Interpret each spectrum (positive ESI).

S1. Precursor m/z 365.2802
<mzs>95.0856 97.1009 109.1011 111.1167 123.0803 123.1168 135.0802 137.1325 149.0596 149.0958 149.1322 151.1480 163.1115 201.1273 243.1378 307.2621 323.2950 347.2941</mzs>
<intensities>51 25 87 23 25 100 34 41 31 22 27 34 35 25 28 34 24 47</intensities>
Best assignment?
By mass alone: 151.1480 C11H19+, 149.1322 C11H17+, 137.1325 C10H17+, 123.1168 C9H15+, 111.1167 C8H15+, 109.1011 C8H13+, 97.1009 C7H13+, 95.0856 C7H11+. No formula scored well. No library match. Retention 20.9 min.

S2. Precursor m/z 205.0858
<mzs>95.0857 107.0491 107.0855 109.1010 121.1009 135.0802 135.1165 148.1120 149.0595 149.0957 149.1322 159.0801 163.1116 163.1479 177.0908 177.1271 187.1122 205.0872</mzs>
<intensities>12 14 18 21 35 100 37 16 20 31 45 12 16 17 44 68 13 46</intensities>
<annotation>"" "C7H7O+" "C8H11+" "" "C9H13+" "C9H11O+" "" "" "C9H9O2+" "C10H13O+" "" "C11H11O+" "" "" "C11H13O2+" "" "" "C12H13O3+ precursor"</annotation>
Best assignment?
Tentative composition C12H13O3+. Retention 21.0 min.
Ranked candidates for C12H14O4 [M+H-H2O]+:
  4-(4-ethoxyphenyl)-4-oxobutanoic acid, CCOc1ccc(C(=O)CCC(=O)O)cc1 17%
  none of these 83%

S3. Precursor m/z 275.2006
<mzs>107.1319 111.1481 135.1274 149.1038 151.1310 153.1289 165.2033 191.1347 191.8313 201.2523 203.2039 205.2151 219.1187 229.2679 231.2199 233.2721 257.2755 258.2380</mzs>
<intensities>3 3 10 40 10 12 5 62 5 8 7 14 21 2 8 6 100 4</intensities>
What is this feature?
Ion formula C18H27O2+; adduct and structure open. A better scan would help confirm this. Some main peaks are unassigned, so the spectrum may be mixed. Retention 21.0 min.

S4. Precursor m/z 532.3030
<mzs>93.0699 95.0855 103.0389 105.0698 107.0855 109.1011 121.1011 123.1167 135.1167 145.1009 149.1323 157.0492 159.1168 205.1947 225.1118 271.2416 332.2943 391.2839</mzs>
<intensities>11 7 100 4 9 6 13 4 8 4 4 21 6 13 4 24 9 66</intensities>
<annotation>"C7H9+" "C7H11+" "C4H7O3+" "" "C8H11+" "C8H13+" "C9H13+" "C9H15+" "C10H15+" "" "" "C7H9O4+" "C12H15+" "C15H25+" "C12H17O4+" "C20H31+" "C22H38NO+" "C24H39O4+"</annotation>
Best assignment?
Tentative composition C26H47NO8P+. Class: Glycerophospholipids. Retention 21.1 min.

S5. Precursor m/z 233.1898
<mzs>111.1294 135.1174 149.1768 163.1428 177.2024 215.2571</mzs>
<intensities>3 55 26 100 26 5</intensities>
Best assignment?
Ion C16H25O+, likely [M+H]+ of C16H24O; structure open. Some main peaks are unassigned, so the spectrum may be mixed. Retention 21.1 min.

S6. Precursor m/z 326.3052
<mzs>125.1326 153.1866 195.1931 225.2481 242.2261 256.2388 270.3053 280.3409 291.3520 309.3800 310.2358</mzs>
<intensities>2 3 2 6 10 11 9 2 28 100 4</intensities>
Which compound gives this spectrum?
Ion formula C20H40NO2+; adduct and structure open. Some main peaks are unassigned, so the spectrum may be mixed. Retention 21.2 min.

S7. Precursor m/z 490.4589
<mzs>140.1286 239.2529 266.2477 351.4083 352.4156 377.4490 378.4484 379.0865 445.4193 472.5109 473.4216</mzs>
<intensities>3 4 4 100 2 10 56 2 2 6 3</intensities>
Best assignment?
Tentative composition C28H56N7+. A better scan would help confirm this. Some main peaks are unassigned, so the spectrum may be mixed. Retention 21.2 min.

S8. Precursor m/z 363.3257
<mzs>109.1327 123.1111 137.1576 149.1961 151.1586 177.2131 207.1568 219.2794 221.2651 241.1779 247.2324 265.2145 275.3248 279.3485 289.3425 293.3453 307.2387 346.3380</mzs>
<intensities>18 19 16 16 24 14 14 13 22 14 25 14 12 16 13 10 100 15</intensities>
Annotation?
Tentative composition C24H43O2+. A better scan would help confirm this. Some main peaks are unassigned, so the spectrum may be mixed. Retention 21.2 min.

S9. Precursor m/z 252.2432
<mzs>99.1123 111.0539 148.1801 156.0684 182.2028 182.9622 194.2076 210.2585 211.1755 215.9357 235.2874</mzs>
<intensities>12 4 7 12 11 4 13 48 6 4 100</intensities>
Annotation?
Ion formula C15H30N3+; adduct and structure open. A better scan would help confirm this. Some main peaks are unassigned, so the spectrum may be mixed. Retention 21.2 min.

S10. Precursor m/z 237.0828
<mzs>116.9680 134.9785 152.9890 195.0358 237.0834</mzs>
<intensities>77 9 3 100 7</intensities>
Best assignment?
Likely calcium adduct ion: CaC8H21O3S+. Retention 21.2 min.

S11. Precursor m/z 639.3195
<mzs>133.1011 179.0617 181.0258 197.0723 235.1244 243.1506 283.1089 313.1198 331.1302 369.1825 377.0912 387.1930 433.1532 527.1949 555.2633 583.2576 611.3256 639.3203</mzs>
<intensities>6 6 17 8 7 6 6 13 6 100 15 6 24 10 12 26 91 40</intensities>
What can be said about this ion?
Losses from the precursor: CO to 611.3256, C4H8 to 583.2576. By mass alone: 133.1011 C10H13+. No formula scored well. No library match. Retention 21.3 min.

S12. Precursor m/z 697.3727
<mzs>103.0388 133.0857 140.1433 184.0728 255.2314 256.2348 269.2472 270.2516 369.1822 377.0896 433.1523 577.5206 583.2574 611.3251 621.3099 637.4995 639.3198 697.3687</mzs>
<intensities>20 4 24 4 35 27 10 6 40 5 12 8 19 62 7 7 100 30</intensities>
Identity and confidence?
By mass alone: 140.1433 C9H18N+, 103.0388 C4H7O3+. No formula scored well. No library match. Retention 21.3 min.

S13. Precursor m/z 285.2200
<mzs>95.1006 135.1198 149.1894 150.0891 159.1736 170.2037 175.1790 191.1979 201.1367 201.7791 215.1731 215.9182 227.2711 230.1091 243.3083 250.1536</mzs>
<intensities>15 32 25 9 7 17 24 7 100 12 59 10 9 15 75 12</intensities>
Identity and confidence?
Ion formula C20H29O+; adduct and structure open. A better scan would help confirm this. Some main peaks are unassigned, so the spectrum may be mixed. Retention 21.4 min.

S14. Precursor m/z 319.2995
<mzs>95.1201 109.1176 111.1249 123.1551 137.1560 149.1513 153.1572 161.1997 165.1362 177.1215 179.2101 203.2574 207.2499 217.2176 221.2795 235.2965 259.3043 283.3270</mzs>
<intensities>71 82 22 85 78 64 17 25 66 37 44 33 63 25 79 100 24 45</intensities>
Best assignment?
Ion formula C22H39O+; adduct and structure open. A better scan would help confirm this. Some main peaks are unassigned, so the spectrum may be mixed. Retention 21.4 min.

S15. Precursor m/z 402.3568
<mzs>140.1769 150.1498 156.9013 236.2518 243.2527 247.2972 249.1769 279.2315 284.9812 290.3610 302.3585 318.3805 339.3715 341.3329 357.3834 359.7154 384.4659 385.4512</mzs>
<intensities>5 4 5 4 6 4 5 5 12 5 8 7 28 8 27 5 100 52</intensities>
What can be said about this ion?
Tentative composition C23H48NO4+. A better scan would help confirm this. Retention 21.5 min.

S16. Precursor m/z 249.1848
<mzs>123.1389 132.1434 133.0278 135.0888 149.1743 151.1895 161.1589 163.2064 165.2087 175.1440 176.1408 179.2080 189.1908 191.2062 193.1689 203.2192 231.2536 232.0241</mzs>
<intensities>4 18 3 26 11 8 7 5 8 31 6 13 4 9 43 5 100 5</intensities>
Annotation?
Ion formula C16H25O2+; adduct and structure open. A better scan would help confirm this. Some main peaks are unassigned, so the spectrum may be mixed. Retention 21.5 min.

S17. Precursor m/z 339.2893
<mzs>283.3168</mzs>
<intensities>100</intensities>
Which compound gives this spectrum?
Ion formula C21H39O3+; adduct and structure open. A better scan would help confirm this. Some main peaks are unassigned, so the spectrum may be mixed. Retention 21.6 min.

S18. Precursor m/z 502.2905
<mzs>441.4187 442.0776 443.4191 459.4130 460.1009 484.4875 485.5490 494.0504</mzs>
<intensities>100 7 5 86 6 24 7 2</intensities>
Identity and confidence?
Tentative composition C23H46NNaO7P+. A better scan would help confirm this. Some main peaks are unassigned, so the spectrum may be mixed. Retention 21.6 min.

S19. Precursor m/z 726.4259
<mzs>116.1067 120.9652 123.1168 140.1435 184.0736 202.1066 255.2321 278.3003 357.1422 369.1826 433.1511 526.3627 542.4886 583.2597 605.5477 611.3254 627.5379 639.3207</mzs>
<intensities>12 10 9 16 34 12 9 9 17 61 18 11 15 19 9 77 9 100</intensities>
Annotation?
By mass alone: 140.1435 C9H18N+, 123.1168 C9H15+. No formula scored well. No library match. Retention 21.6 min.

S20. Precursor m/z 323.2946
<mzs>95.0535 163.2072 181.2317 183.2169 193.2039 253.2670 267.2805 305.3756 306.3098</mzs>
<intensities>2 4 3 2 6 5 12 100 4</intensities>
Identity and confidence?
Ion formula C21H39O2+; adduct and structure open. A better scan would help confirm this. Some main peaks are unassigned, so the spectrum may be mixed. Retention 21.7 min.

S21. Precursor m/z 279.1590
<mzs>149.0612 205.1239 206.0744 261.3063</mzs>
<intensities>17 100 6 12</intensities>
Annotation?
Ion formula C16H23O4+; adduct and structure open. A better scan would help confirm this. Retention 21.7 min.

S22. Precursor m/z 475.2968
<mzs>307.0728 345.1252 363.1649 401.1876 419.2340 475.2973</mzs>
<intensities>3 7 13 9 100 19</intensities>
<annotation>"" "" "" "" "C24H36O4P+" "C28H44O4P+ precursor"</annotation>
What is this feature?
Tentatively bis(2,4-ditert-butylphenyl) hydrogen phosphate, CC(C)(C)c1ccc(OP(=O)(O)Oc2ccc(C(C)(C)C)cc2C(C)(C)C)c(C(C)(C)C)c1 (C28H43O4P, [M+H]+). Retention 21.7 min.
Ranked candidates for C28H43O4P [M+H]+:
  bis(2,4-ditert-butylphenyl) hydrogen phosphate, CC(C)(C)c1ccc(OP(=O)(O)Oc2ccc(C(C)(C)C)cc2C(C)(C)C)c(C(C)(C)C)c1 65%
  none of these 35%

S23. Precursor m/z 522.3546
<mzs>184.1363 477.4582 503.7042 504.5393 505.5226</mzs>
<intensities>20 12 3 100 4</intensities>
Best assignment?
Tentative composition C26H53NO7P+. Some main peaks are unassigned, so the spectrum may be mixed. Retention 21.8 min.

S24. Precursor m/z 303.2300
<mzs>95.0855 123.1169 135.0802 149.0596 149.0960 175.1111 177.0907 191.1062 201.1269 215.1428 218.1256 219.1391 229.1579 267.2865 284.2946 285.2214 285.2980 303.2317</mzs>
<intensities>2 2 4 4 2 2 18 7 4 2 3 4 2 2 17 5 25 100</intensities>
<annotation>"C7H11+" "C9H15+" "C9H11O+" "C9H9O2+" "C10H13O+" "C12H15O+" "C11H13O2+" "C12H15O2+" "C14H17O+" "C15H19O+" "" "C14H19O2+" "C16H21O+" "" "" "C20H29O+" "" "C20H31O2+ precursor"</annotation>
Best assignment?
Tentative composition C20H31O2+. Retention 21.8 min.

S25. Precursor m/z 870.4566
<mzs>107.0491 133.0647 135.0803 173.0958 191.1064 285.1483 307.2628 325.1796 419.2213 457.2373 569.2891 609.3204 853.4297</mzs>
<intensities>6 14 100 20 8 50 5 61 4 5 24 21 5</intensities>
<annotation>"C7H7O+" "C9H9O+" "C9H11O+" "C12H13O+" "C12H15O2+" "C18H21O3+" "C20H35O2+" "C21H25O3+" "C27H31O4+" "C30H33O4+" "C36H41O6+" "C39H45O6+" "C54H61O9+"</annotation>
Annotation?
Ion C54H64NO9+, likely [M+NH4]+ of C54H60O9; structure open. Class: Benzene and substituted derivatives. Retention 21.9 min.
Ranked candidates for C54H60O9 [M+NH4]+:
  CC1(C)c2ccc(cc2)OCC(O)COc2ccc(cc2)C(C)(C)c2ccc(cc2)OCC(O)COc2ccc(cc2)C(C)(C)c2ccc(cc2)OCC(O)COc2ccc1cc2 16%
  CC(C)(c1ccc(O)cc1)c1ccc(OCC(O)COc2ccc(C(C)(C)c3ccc(OCC(O)COc4ccc(C(C)(C)c5ccc(OCC6CO6)cc5)cc4)cc3)cc2)cc1 (in silico) 6%
  C=C(C)c1ccccc1OCC(O)COc1ccc(C(C)(C)c2ccc(OCC(O)COc3ccc(C(C)(C)c4ccc(OCC(O)COc5ccccc5)cc4)cc3)cc2)cc1 (in silico) 3%
  none of these 75%

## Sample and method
Sample origin: Homo sapiens
Mass spectrometer: LTQ Orbitrap Velos
Sample metadata: time: 24 h; method: lipidomics LC-MS/MS positive mode, HSS T3 column, LTQ Orbitrap Velos; material: primary human airway epithelial cells; treatment: mock infection
Title: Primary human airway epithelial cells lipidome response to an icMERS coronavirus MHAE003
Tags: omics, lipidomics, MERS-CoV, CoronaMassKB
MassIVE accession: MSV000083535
